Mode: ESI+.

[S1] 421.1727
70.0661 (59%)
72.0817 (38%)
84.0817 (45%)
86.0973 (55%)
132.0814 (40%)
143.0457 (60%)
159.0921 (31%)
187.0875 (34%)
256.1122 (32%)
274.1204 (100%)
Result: Likely CC(O)C(NC(=O)C(Cc1c[nH]c2ccccc12)NC(=O)C(N)CC(=O)O)C(=O)O or a close isomer (C19H24N4O7, [M+H]+). Likely class: Polypeptides. (p = 0.72). Retention 586 s.
Peak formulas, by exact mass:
- 70.0661: C4H8N+
- 72.0817: C4H10N+
- 84.0817: C5H10N+
- 86.0973: C5H12N+
- 132.0814: C9H10N+
- 143.0457: C5H7N2O3+
- 159.0921: C10H11N2+
- 187.0875: C11H11N2O+
- 256.1122: C16H16O3+•
- 274.1204: C14H16N3O3+
Candidates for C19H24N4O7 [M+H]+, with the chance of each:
- CC(O)C(NC(=O)C(Cc1c[nH]c2ccccc12)NC(=O)C(N)CC(=O)O)C(=O)O, p=0.72
- something else, p=0.28

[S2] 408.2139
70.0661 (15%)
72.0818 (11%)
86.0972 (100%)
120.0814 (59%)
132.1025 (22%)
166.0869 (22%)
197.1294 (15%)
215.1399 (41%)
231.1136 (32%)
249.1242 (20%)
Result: Tentatively Glu-Ile-Phe, CCC(C)C(NC(=O)C(N)CCC(=O)O)C(=O)NC(Cc1ccccc1)C(=O)O or a related isomer (C20H29N3O6, [M+H]+). Likely class: Polypeptides. (p = 0.52). Retention 587 s.
Peak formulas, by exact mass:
- 70.0661: C4H8N+
- 72.0818: C4H10N+
- 86.0972: C5H12N+
- 120.0814: C8H10N+
- 132.1025: C6H14NO2+
- 166.0869: C9H12NO2+
- 197.1294: C10H17N2O2+
- 215.1399: C10H19N2O3+
- 231.1136: C13H15N2O2+
- 249.1242: C13H17N2O3+
Candidates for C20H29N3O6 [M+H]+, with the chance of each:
- Glu-Phe-Ile, CCC(C)C(NC(=O)C(Cc1ccccc1)NC(=O)C(N)CCC(=O)O)C(=O)O, p=0.10
- Glu-Ile-Phe, CCC(C)C(NC(=O)C(N)CCC(=O)O)C(=O)NC(Cc1ccccc1)C(=O)O, p=0.07
- something else, p=0.83

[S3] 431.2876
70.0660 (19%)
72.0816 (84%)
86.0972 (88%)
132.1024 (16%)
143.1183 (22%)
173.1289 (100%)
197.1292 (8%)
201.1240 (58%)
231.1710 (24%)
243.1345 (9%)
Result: Ion formula probably C20H39N4O6+. (p = 0.77). Retention 590 s.
Peak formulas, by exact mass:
- 70.0660: C4H8N+
- 72.0816: C4H10N+
- 86.0972: C5H12N+
- 132.1024: C6H14NO2+
- 143.1183: C7H15N2O+
- 173.1289: C8H17N2O2+
- 197.1292: C10H17N2O2+
- 201.1240: C9H17N2O3+
- 231.1710: C11H23N2O3+
- 243.1345: C11H19N2O4+

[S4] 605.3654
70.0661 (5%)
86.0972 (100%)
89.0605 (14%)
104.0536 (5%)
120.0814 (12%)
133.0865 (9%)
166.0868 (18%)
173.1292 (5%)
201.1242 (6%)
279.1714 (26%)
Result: Fragments with one fitting formula: 120.0814 C8H10N+, 89.0605 C4H9O2+, 86.0972 C5H12N+, 70.0661 C4H8N+. Formula candidates: C29H53N2O11+ (score 0.22, explains 91%). Retention 582 s.

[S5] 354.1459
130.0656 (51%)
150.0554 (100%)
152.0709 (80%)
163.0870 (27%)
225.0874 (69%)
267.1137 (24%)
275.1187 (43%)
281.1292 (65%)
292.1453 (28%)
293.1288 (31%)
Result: Likely formula C19H19N3O4 ([M+H]+, ion C19H20N3O4+). (p = 0.86). Retention 588 s.
Peak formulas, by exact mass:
- 130.0656: C9H8N+
- 150.0554: C8H8NO2+
- 152.0709: C8H10NO2+
- 163.0870: C9H11N2O+
- 225.0874: C10H13N2O4+
- 267.1137: C16H15N2O2+ (loss of C3H5NO2)
- 275.1187: C18H15N2O+ (loss of CH5NO3)
- 281.1292: C17H17N2O2+ (loss of C2H3NO2)
- 292.1453: C18H18N3O+ (loss of CH2O3)
- 293.1288: C18H17N2O2+ (loss of CH3NO2)
Candidates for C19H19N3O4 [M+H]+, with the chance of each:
- Cc1ncc(CO)c(C2NC(C(=O)O)Cc3c2[nH]c2ccccc32)c1O, p=0.46
- Cc1ncc(CO)c(C=NC(Cc2c[nH]c3ccccc23)C(=O)O)c1O, p=0.09
- O=C(O)C1=CC(=CC=NC(Cc2c[nH]c3ccccc23)C(=O)O)CCN1, p=0.03
- something else, p=0.42

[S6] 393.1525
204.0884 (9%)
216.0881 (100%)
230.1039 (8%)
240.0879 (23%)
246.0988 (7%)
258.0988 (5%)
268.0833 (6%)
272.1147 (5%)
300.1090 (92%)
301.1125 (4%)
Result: [M+H]+ of C16H20N6O6; best candidate, uncertain: COC(=O)NC(C(=O)OC)C(O)Cc1c(C)nc2n(C)c3nc[nH]c3c(=O)n12. Likely class: Carboxylic acids and derivatives. (p = 0.67). Retention 585 s.
Peak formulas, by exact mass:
- 216.0881: C9H14NO5+
- 240.0879: C11H14NO5+
- 300.1090: C11H16N4O6+•
Candidates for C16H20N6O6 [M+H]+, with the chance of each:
- COC(=O)NC(C(=O)OC)C(O)Cc1c(C)nc2n(C)c3nc[nH]c3c(=O)n12, p=0.67
- COC(=O)NC(CC(O)c1c(C)nc2n(C)c3nc[nH]c3c(=O)n12)C(=O)OC (in silico), p=0.03
- something else, p=0.30

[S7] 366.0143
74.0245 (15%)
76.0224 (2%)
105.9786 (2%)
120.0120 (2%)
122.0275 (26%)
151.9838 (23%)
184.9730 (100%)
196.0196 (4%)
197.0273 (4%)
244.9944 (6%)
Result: Formula candidates: C15H13ClN3O2S2+ (score 0.82, explains 100%). If C15H13ClN3O2S2+: fragment formulas: 244.9944 C12H6ClN2S+, 184.9730 C7H5O2S2+, 151.9838 C3H6NO2S2+, 122.0275 C3H8NO2S+, 74.0245 C2H4NO2+. Retention 586 s.

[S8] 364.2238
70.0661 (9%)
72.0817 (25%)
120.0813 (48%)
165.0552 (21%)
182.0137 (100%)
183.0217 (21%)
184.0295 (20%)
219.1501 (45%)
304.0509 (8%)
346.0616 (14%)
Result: Likely formula C19H29N3O4 ([M+H]+, ion C19H30N3O4+). Retention 584 s.

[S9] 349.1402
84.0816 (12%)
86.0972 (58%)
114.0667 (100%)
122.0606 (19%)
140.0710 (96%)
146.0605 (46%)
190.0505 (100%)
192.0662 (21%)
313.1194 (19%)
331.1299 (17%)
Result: Likely formula C17H20N2O6 ([M+H]+, ion C17H21N2O6+). (p = 0.80). Retention 585 s.
Peak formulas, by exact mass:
- 84.0816: C5H10N+
- 86.0972: C5H12N+
- 122.0606: C7H8NO+
- 140.0710: C7H10NO2+
- 146.0605: C9H8NO+
- 190.0505: C10H8NO3+
- 192.0662: C10H10NO3+
- 313.1194: C17H17N2O4+ (loss of 2 H2O)
- 331.1299: C17H19N2O5+ (loss of H2O)

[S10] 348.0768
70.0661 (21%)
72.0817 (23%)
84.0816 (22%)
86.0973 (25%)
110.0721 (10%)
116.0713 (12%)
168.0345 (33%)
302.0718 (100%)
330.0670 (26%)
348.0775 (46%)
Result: Ion formula probably C15H20Cl2NO4+. (p = 0.52). Retention 590 s.
Peak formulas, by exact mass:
- 70.0661: C4H8N+
- 72.0817: C4H10N+
- 84.0816: C5H10N+
- 86.0973: C5H12N+
- 116.0713: C5H10NO2+
- 168.0345: C6H12Cl2N+
- 302.0718: C14H18Cl2NO2+ (loss of CH2O2)
- 330.0670: C15H18Cl2NO3+ (loss of H2O)
- 348.0775: C15H20Cl2NO4+ precursor

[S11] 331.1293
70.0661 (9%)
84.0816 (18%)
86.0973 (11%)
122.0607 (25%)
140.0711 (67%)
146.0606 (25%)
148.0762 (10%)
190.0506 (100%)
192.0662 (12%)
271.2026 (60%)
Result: Ion formula probably C17H19N2O5+. (p = 0.50). Retention 586 s.
Peak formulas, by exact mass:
- 70.0661: C4H8N+
- 84.0816: C5H10N+
- 86.0973: C5H12N+
- 122.0607: C7H8NO+
- 140.0711: C7H10NO2+
- 146.0606: C9H8NO+
- 148.0762: C9H10NO+
- 190.0506: C10H8NO3+
- 192.0662: C10H10NO3+

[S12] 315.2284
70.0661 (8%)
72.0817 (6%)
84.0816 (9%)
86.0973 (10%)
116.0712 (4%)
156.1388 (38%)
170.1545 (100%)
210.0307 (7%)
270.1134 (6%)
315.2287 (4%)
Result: Likely formula C16H30N2O4 ([M+H]+, ion C16H31N2O4+). (p = 0.83). Retention 586 s.
Peak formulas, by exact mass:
- 70.0661: C4H8N+
- 72.0817: C4H10N+
- 84.0816: C5H10N+
- 86.0973: C5H12N+
- 116.0712: C5H10NO2+
- 156.1388: C9H18NO+
- 170.1545: C10H20NO+
- 315.2287: C16H31N2O4+ precursor

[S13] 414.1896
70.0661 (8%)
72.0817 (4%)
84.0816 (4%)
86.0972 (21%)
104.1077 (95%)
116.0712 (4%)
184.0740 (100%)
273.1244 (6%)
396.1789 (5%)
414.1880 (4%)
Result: Tentatively the lipid LPC 8:1;O2 (C16H32NO9P, [M+H]+). (p = 0.78). Retention 583 s.
Peak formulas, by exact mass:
- 70.0661: C4H8N+
- 72.0817: C4H10N+
- 86.0972: C5H12N+
- 104.1077: C5H14NO+
- 184.0740: C5H15NO4P+
- 396.1789: C16H31NO8P+ (loss of H2O)
- 414.1880: C16H33NO9P+ precursor

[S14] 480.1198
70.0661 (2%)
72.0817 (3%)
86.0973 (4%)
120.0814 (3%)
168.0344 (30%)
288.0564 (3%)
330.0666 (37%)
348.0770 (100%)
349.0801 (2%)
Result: Ion formula probably C19H22N5O8S+. (p = 0.51). Retention 587 s.

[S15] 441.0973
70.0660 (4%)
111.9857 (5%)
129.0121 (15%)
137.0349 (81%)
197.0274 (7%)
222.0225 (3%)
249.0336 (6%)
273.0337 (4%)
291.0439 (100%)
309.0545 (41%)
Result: Mass differences fit C5H8O4 to 309.0545. Formula candidates: C18H21N2O9S+ (score 0.53, explains 100%). The first would be C18H20N2O9S as [M+H]+. If C18H21N2O9S+: fragment formulas: 309.0545 C13H13N2O5S+, 291.0439 C13H11N2O4S+, 249.0336 C11H9N2O3S+, 197.0274 C9H9O3S+, 137.0349 C6H5N2O2+, 129.0121 C4H5N2OS+, 111.9857 C4H2NOS+. Retention 588 s.

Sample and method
Source: Mus musculus
Mass spectrometer: Q-Exactive
Study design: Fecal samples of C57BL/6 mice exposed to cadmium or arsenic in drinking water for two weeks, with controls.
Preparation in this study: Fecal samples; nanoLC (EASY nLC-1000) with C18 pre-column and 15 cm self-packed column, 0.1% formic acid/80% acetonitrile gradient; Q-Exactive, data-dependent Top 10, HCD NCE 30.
Sample: material: feces; time: 2 weeks exposure; method: nanoLC Q-Exactive positive DDA; medium: drinking water; strain: C57BL/6
Data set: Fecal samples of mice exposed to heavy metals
